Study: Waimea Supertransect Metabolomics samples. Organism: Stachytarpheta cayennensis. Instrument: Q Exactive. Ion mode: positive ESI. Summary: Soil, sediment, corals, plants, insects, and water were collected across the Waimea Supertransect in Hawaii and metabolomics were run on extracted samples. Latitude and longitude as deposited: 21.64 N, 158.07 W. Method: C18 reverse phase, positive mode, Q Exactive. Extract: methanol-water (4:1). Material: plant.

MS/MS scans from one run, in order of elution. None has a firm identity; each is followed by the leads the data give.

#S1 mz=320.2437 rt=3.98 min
++++, 50-100%: m/z 81.0706 [C6H9+] 127.0757 [C7H11O2+] 145.0862 [C7H13O3+]
+++, 15-50%: m/z 99.0809 [C6H11O+] 121.1014 [C9H13+] 143.0703 [C7H11O3+] 151.1118 [C10H15O+] 167.1067 [C10H15O2+] 203.1792 [C15H23+] 249.1853 [C16H25O2+ (loss of H9NO3)] 267.1959 [C16H27O3+ (loss of 2 H2O + NH3)]
++, 4-15%: m/z 79.0547 [C6H7+] 91.0548 [C7H7+] 93.0704 [C7H9+] 109.0653 [C7H9O+] 119.0859 [C9H11+] 125.0603 [C7H9O2+] 133.1012 [C10H13+] 139.1116 [C9H15O+] 147.1169 [C11H15+] 161.0813 [C7H13O4+] 231.1747 [C16H23O+ (loss of H11NO4)]
Assignment: A weak lead: FA 16:1;O3, C16H30O5, [M+NH4]+. (p = 0.78)

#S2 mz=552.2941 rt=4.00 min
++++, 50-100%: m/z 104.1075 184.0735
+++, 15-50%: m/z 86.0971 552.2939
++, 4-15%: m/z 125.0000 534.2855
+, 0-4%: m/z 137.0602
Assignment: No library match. Ranked ion formulas (unconfirmed): C30H43NNaO7+ 0.79. Top candidate: [M+Na]+ of C30H43NO7. Assuming C30H43NNaO7+: assigned ions: 534.2855 C30H41NNaO6+, 184.0735 C10H11NNaO+, 104.1075 C5H14NO+, 86.0971 C5H12N+. Precursor loses H2O to 534.2855.

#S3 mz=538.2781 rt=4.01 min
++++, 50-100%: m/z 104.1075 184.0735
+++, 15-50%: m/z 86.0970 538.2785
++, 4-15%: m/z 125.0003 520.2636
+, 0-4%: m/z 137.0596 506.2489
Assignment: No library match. Ranked ion formulas (unconfirmed): C29H41NNaO7+ 0.76. Top candidate: [M+Na]+ of C29H41NO7. Assuming C29H41NNaO7+: main product ions: 184.0735 C10H11NNaO+, 104.1075 C5H14NO+, 86.0970 C5H12N+.

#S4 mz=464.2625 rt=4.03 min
++++, 50-100%: m/z 377.1936 [C19H30NaO6+ (loss of C4H9NO)]
+++, 15-50%: m/z 361.1984 [C19H30NaO5+] 464.2605 [C23H39NNaO7+ precursor]
++, 4-15%: m/z 405.1875
+, 0-4%: m/z 309.2213 364.7317 418.2411 423.9607 446.2341
Assignment: Tentative composition C23H39NNaO7+. This ion alone may not settle the call. (p = 0.53)

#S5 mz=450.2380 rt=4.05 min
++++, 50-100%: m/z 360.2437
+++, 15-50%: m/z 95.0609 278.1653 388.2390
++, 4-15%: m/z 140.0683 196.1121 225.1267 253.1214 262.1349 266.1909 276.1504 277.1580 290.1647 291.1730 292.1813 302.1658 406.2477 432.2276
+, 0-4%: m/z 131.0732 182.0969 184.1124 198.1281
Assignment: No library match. Ranked ion formulas (unconfirmed): C18H36N5O6S+ 0.28; C26H32N3O4+ 0.28; C22H38NNaO5P+ 0.10. Fragments with one fitting formula: 95.0609 C5H7N2+.

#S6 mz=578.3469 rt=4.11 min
++++, 50-100%: m/z 104.1075 [C5H14NO+] 184.0735 [C5H15NO4P+]
+++, 15-50%: m/z 86.0970 [C5H12N+] 560.3352 [C28H51NO8P+ (loss of H2O)]
++, 4-15%: m/z 125.0002 [C2H6O4P+] 542.3260 [C28H49NO7P+ (loss of 2 H2O)]
+, 0-4%: m/z 105.0312 268.9490 289.1799 363.2177 377.2212 378.9762 381.2253 483.0622 578.3412 [C28H53NO9P+ precursor]
Assignment: Probably PC 20:2;O, C28H52NO9P, as [M+H]+. (p = 0.81)

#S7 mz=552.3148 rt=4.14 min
++++, 50-100%: m/z 465.2461 [C23H38NaO8+ (loss of C4H9NO)]
+++, 15-50%: m/z 493.2410 [C24H38NaO9+ (loss of C3H9N)] 552.3152 [C27H47NNaO9+ precursor]
++, 4-15%: m/z 449.2510 [C23H38NaO7+] 508.3256 [C26H47NNaO7+ (loss of CO2)]
+, 0-4%: m/z 431.2409
Assignment: Tentative composition C27H47NNaO9+. (p = 0.51)

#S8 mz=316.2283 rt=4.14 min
++++, 50-100%: m/z 316.2274 [C20H30NO2+ precursor]
+++, 15-50%: m/z 298.2166 [C20H28NO+ (loss of H2O)]
++, 4-15%: m/z 202.1225 [C13H16NO+] 232.1335 [C14H18NO2+ (loss of C6H12)] 234.1480 247.1567 [C15H21NO2+•]
+, 0-4%: m/z 81.0705 [C6H9+] 93.0704 [C7H9+] 105.0701 [C8H9+] 107.0858 [C8H11+] 109.1016 [C8H13+] 111.0807 [C7H11O+] 135.1172 [C10H15+] 160.0757 [C10H10NO+] 162.0921 [C10H12NO+] 163.1355 [C11H17N+•] 187.1360 [C13H17N+•] 190.1224 [C12H16NO+] 216.1376 248.1639 284.2003 309.1946
Assignment: Tentative composition C20H30NO2+. (p = 0.79)

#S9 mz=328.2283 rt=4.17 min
++++, 50-100%: m/z 296.2010 [C20H26NO+ (loss of CH4O)] 328.2278 [C21H30NO2+ precursor]
++, 4-15%: m/z 146.0600 [C9H8NO+] 161.0832 [C10H11NO+•] 164.0708 [C9H10NO2+] 192.0655
+, 0-4%: m/z 132.0812 160.0756 [C10H10NO+] 162.0556 [C9H8NO2+] 193.1103 198.1284 [C14H16N+] 200.1079 204.0663 212.1071 [C14H14NO+] 214.1224 [C14H16NO+] 219.0897 228.1386 [C15H18NO+] 230.1175 [C14H16NO2+ (loss of C7H14)] 268.2071 282.1855 [C19H24NO+ (loss of C2H6O)] 300.1962 [C19H26NO2+ (loss of C2H4)] 310.1806
Assignment: Tentative composition C21H30NO2+. (p = 0.55)

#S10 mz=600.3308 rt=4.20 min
++++, 50-100%: m/z 104.1075 [C5H14NO+] 184.0735 [C5H15NO4P+]
+++, 15-50%: m/z 86.0970 [C5H12N+] 564.3094 [C30H47NO7P+ (loss of 2 H2O)]
++, 4-15%: m/z 125.0002 [C2H6O4P+] 236.1509 [C10H22NO5+] 474.2254 [C22H37NO8P+] 546.3004 [C30H45NO6P+ (loss of 3 H2O)] 582.3994
+, 0-4%: m/z 309.1924 309.2221 410.9355 515.3147 564.3872
Assignment: Composition C30H51NO9P+; not identified further. (p = 0.94)

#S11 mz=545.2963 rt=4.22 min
++++, 50-100%: m/z 113.0601 [C6H9O2+] 291.1955 [C18H27O3+] 365.2323 [C21H33O5+]
+++, 15-50%: m/z 95.0498 [C6H7O+] 109.0652 [C7H9O+] 135.0806 [C9H11O+] 217.1597 [C15H21O+] 273.1854 [C18H25O2+] 347.2219 [C21H31O4+]
++, 4-15%: m/z 79.0551 [C6H7+] 81.0707 [C6H9+] 85.0654 [C5H9O+] 93.0709 [C7H9+] 95.0863 [C7H11+] 97.0658 [C6H9O+] 105.0707 [C8H9+] 135.1169 [C10H15+] 143.0863 [C11H11+] 149.1331 [C11H17+] 157.1017 [C12H13+] 159.1178 [C12H15+] 161.0967 [C11H13O+]
Assignment: Tentative composition C27H45O11+. (p = 0.69)

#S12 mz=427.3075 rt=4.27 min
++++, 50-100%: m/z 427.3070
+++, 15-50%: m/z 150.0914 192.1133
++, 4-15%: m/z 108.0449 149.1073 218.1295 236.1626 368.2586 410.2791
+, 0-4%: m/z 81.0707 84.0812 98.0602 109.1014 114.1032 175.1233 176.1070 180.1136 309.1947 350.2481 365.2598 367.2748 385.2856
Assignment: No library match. Ranked ion formulas (unconfirmed): C25H39N4O2+ 0.79. Top candidate: [M+H]+ of C25H38N4O2. Assuming C25H39N4O2+: fragments: 385.2856 C24H37N2O2+, 368.2586 C24H34NO2+, 367.2748 C24H35N2O+, 365.2598 C24H33N2O+, 350.2481 C24H32NO+, 218.1295 C12H16N3O+, 192.1133 C10H14N3O+, 180.1136 C9H14N3O+, 176.1070 C11H14NO+, 175.1233 C11H15N2+, 150.0914 C9H12NO+, 149.1073 C9H13N2+, 114.1032 C5H12N3+, 109.1014 C8H13+, 108.0449 C6H6NO+, 98.0602 C5H8NO+, 84.0812 C5H10N+, 81.0707 C6H9+.

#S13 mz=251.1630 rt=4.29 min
++++, 50-100%: m/z 251.1618
+++, 15-50%: m/z 131.0855 157.1012 215.1433
++, 4-15%: m/z 93.0704 105.0701 107.0861 109.0651 119.0856 121.0651 133.1012 135.0800 145.1012 147.1169 163.1479 173.1323 175.1110 187.1478 191.1436 197.1320 233.1527
+, 0-4%: m/z 117.0697
Assignment: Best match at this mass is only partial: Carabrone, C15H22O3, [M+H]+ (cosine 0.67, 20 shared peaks). Formula: undetermined. Precursor loses H2O to 233.1527, 2 H2O to 215.1433, 3 H2O to 197.1320, CH2O2 + H2O to 187.1478. Fragments with one fitting formula: 173.1323 C13H17+, 163.1479 C12H19+, 147.1169 C11H15+, 145.1012 C11H13+, 133.1012 C10H13+, 131.0855 C10H11+, 121.0651 C8H9O+, 119.0856 C9H11+, 117.0697 C9H9+, 109.0651 C7H9O+, 107.0861 C8H11+, 105.0701 C8H9+, 93.0704 C7H9+.

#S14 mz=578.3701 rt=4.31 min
++++, 50-100%: m/z 236.1492 [C10H22NO5+] 542.3477 [C32H48NO6+ (loss of 2 H2O)]
+++, 15-50%: m/z 452.2648 [C24H38NO7+] 524.3372 [C32H46NO5+ (loss of 3 H2O)]
++, 4-15%: m/z 91.0547 [C7H7+] 105.0705 [C8H9+] 144.1019 [C7H14NO2+] 184.0736 [C9H12O4+•] 434.2545 [C24H36NO6+]
+, 0-4%: m/z 79.0548 84.0814 86.0969 87.0446 93.0704 102.0551 104.1075 129.0701 155.0849 160.0968 446.2899 464.3022 578.3632
Assignment: A weak lead: LDGTS 22:6;O2, C32H51NO8, [M+H]+. (p = 0.65)

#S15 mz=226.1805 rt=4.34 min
++++, 50-100%: m/z 180.1749 [C12H22N+ (loss of CH2O2)] 226.1803 [C13H24NO2+ precursor]
+++, 15-50%: m/z 81.0706 [C6H9+] 83.0862 [C6H11+] 84.9604 95.0861 [C7H11+] 97.1017 [C7H13+] 107.0861 [C8H11+] 114.9566 115.9644 116.9725 117.9801 121.1014 [C9H13+] 143.9591 161.9698 163.1482 [C12H19+ (loss of CH5NO2)] 208.1699 [C13H22NO+ (loss of H2O)]
++, 4-15%: m/z 93.0704 [C7H9+] 143.9969 173.1325 [C13H17+ (loss of 2 H2O + NH3)] 181.1588 [C12H21O+ (loss of CH3NO)] 198.1857 [C12H24NO+ (loss of CO)]
Assignment: Tentative composition C13H24NO2+. (p = 0.81).
Candidates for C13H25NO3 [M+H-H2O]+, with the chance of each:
  11% 13-amino-13-oxotridecanoic acid, NC(=O)CCCCCCCCCCCC(=O)O (in silico)
  89% something else
